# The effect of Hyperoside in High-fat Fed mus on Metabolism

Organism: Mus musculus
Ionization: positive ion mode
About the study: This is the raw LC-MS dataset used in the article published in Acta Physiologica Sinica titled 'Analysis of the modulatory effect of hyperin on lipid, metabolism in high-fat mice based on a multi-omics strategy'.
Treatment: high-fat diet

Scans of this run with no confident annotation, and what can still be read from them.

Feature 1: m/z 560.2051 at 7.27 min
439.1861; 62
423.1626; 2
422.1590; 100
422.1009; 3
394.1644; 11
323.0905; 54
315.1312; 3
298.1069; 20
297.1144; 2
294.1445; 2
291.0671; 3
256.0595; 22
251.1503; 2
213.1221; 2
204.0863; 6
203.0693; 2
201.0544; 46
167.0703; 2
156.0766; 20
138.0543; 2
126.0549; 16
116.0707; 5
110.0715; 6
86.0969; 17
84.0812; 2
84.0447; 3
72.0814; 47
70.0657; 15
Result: By mass alone: 156.0766 C6H10N3O2+, 126.0549 C6H8NO2+, 116.0707 C5H10NO2+, 110.0715 C5H8N3+. Tentative formulas, best first: C27H34N3O8S+ 0.15.

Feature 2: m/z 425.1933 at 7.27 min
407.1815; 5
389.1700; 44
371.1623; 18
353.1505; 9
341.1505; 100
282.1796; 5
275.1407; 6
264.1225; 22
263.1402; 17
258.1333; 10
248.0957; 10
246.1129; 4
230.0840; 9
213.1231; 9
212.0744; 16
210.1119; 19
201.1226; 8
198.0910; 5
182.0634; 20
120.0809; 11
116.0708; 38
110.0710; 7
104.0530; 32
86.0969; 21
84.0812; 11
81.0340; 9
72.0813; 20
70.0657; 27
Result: Mass differences fit 3 H2O to 371.1623, C6H10O5 to 263.1402. By mass alone: 120.0809 C8H10N+, 116.0708 C5H10NO2+, 110.0710 C5H8N3+, 86.0969 C5H12N+, 84.0812 C5H10N+. Commonly read as 86.0969 (leucine or isoleucine immonium), though other structures fit.

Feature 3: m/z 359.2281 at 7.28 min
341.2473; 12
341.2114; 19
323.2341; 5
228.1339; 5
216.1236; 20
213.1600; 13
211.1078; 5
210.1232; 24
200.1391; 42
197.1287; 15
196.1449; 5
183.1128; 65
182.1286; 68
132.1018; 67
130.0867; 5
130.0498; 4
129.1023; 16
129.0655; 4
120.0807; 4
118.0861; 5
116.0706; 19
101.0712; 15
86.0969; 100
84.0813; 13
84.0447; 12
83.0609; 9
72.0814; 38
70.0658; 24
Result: [M+H]+ of C16H30N4O5; a weak lead is Gln-Val-Leu, CC(C)CC(NC(=O)C(NC(=O)C(N)CCC(N)=O)C(C)C)C(=O)O or something close to it.
Fragment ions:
  70.0658 C4H8N+
  72.0814 C4H10N+
  83.0609 C4H7N2+
  84.0447 C4H6NO+
  84.0813 C5H10N+
  86.0969 C5H12N+
  101.0712 C4H9N2O+
  116.0706 C5H10NO2+
  118.0861 C5H12NO2+
  120.0807 C8H10N+
  129.0655 C5H9N2O2+
  129.1023 C6H13N2O+
  130.0498 C5H8NO3+
  130.0867 C6H12NO2+
  132.1018 C6H14NO2+
  182.1286 C9H16N3O+ loss of C7H15NO4
  183.1128 C9H15N2O2+ loss of C7H16N2O3
  196.1449 C10H18N3O+ loss of C6H13NO4
  197.1287 C10H17N2O2+ loss of C6H14N2O3
  200.1391 C9H18N3O2+ loss of C7H13NO3
  210.1232 C10H16N3O2+ loss of C6H15NO3
  211.1078 C10H15N2O3+ loss of C6H16N2O2
  213.1600 C11H21N2O2+ loss of C5H10N2O3
  216.1236 C10H18NO4+ loss of C6H13N3O
  228.1339 C10H18N3O3+ loss of C6H13NO2
Possible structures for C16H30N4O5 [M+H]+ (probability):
  Gln-Val-Leu, CC(C)CC(NC(=O)C(NC(=O)C(N)CCC(N)=O)C(C)C)C(=O)O, p=33%
  Gln-Val-Ile, CCC(C)C(NC(=O)C(NC(=O)C(N)CCC(N)=O)C(C)C)C(=O)O, p=12%
  not listed, p=55%

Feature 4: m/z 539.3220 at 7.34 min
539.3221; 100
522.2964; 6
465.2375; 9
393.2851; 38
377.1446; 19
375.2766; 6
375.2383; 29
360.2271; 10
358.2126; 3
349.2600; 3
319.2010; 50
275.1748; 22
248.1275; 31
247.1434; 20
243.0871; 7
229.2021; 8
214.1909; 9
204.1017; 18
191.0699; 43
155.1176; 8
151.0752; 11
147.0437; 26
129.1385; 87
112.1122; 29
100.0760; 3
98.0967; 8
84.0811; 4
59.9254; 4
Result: Ion C30H43N4O5+, likely [M+H]+ of C30H42N4O5; structure open.
Fragment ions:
  84.0811 C5H10N+
  98.0967 C6H12N+
  112.1122 C7H14N+
  129.1385 C7H17N2+
  147.0437 C9H7O2+
  151.0752 C9H11O2+
  155.1176 C8H15N2O+
  191.0699 C11H11O3+
  204.1017 C12H14NO2+
  214.1909 C11H24N3O+
  229.2021 C11H25N4O+
  243.0871 C12H11N4O2+
  247.1434 C14H19N2O2+
  248.1275 C14H18NO3+
  275.1748 C16H23N2O2+
  319.2010 C18H27N2O3+
  360.2271 C20H30N3O3+ loss of C10H13NO2
  375.2383 C20H31N4O3+ loss of C10H12O2
  393.2851 C21H37N4O3+ loss of C9H6O2
  465.2375 C27H33N2O5+ loss of C3H10N2
  522.2964 C30H40N3O5+ loss of NH3
  539.3221 precursor
Possible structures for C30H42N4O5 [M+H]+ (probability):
  COc1ccc(C=CC(=O)N2CCCCNCCCNC(c3ccc(O)cc3)CC(=O)NCCC2)cc1OC (in silico), p=11%
  not listed, p=89%

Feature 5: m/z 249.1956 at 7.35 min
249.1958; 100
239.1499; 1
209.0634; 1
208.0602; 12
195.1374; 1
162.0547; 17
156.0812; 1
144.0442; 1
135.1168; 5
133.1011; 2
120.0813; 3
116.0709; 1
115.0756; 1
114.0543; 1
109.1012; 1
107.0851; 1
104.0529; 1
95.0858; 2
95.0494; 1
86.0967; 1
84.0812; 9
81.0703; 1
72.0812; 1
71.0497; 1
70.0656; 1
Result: By mass alone: 135.1168 C10H15+, 133.1011 C10H13+, 109.1012 C8H13+, 95.0858 C7H11+, 84.0812 C5H10N+, 72.0812 C4H10N+. Commonly read as 84.0812 (lysine or pipecolate immonium), though other structures fit.

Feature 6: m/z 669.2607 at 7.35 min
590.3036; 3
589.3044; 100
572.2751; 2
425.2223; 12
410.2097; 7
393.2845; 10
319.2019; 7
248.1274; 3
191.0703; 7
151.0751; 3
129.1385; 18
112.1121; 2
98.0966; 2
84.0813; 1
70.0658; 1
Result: Mass differences fit SO3 to 589.3044. By mass alone: 129.1385 C7H17N2+.

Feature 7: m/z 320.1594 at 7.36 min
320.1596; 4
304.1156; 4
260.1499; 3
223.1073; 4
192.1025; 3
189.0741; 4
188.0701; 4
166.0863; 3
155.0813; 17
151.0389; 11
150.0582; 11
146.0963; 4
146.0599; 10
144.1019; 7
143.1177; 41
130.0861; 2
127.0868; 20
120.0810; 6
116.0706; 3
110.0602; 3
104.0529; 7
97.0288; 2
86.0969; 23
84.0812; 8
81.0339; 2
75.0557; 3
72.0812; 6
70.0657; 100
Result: Best ion formula, uncertain: C16H22N3O4+.
Fragment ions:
  70.0657 C4H8N+
  72.0812 C4H10N+
  84.0812 C5H10N+
  86.0969 C5H12N+
  120.0810 C8H10N+
  127.0868 C6H11N2O+ loss of C10H11NO3
  143.1177 C7H15N2O+ loss of C9H7NO3
  144.1019 C7H14NO2+ loss of C9H8N2O2
  146.0599 C9H8NO+ loss of C7H14N2O3
  151.0389 C8H7O3+ loss of C8H15N3O
  155.0813 C7H11N2O2+ loss of C9H11NO2
  320.1596 precursor
Possible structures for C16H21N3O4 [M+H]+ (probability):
  Pro-Gly-Phe, O=C(CNC(=O)C1CCCN1)NC(Cc1ccccc1)C(=O)O, p=13%
  Phe-Pro-Gly, NC(Cc1ccccc1)C(=O)N1CCCC1C(=O)NCC(=O)O, p=8%
  Gly-Pro-Phe, NCC(=O)N1CCCC1C(=O)NC(Cc1ccccc1)C(=O)O, p=6%
  not listed, p=73%

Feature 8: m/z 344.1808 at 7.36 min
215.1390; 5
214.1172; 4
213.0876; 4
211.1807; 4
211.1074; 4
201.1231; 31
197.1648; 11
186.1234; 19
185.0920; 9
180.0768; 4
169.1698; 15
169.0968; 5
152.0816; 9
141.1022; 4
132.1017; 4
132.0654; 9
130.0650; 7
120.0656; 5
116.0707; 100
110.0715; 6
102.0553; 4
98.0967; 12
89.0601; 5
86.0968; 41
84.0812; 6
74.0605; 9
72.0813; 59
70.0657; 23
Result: [M+H]+ of C15H25N3O6; a weak lead is Asp-Leu-Pro, CC(C)CC(NC(=O)C(N)CC(=O)O)C(=O)N1CCCC1C(=O)O or something close to it.
Fragment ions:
  70.0657 C4H8N+
  72.0813 C4H10N+
  74.0605 C3H8NO+
  84.0812 C5H10N+
  86.0968 C5H12N+
  89.0601 C4H9O2+
  98.0967 C6H12N+
  102.0553 C4H8NO2+
  110.0715 C5H8N3+
  116.0707 C5H10NO2+
  120.0656 C4H10NO3+
  130.0650 C9H8N+
  132.0654 C5H10NO3+
  152.0816 C7H10N3O+ loss of C8H16O5
  169.0968 C8H13N2O2+ loss of C7H13NO4
  169.1698 C10H21N2+ loss of C5H5NO6
  180.0768 C8H10N3O2+ loss of C7H16O4
  185.0920 C8H13N2O3+ loss of C7H13NO3
  186.1234 C8H16N3O2+ loss of C7H10O4
  197.1648 C11H21N2O+ loss of C4H5NO5
  201.1231 C9H17N2O3+ loss of C6H9NO3
  211.1074 C10H15N2O3+ loss of C5H11NO3
  211.1807 C12H23N2O+ loss of C3H3NO5
  213.0876 C9H13N2O4+ loss of C6H13NO2
  215.1390 C10H19N2O3+ loss of C5H7NO3
Possible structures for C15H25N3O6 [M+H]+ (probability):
  Asp-Ile-Pro, CCC(C)C(NC(=O)C(N)CC(=O)O)C(=O)N1CCCC1C(=O)O, p=6%
  Asp-Leu-Pro, CC(C)CC(NC(=O)C(N)CC(=O)O)C(=O)N1CCCC1C(=O)O, p=4%
  not listed, p=90%
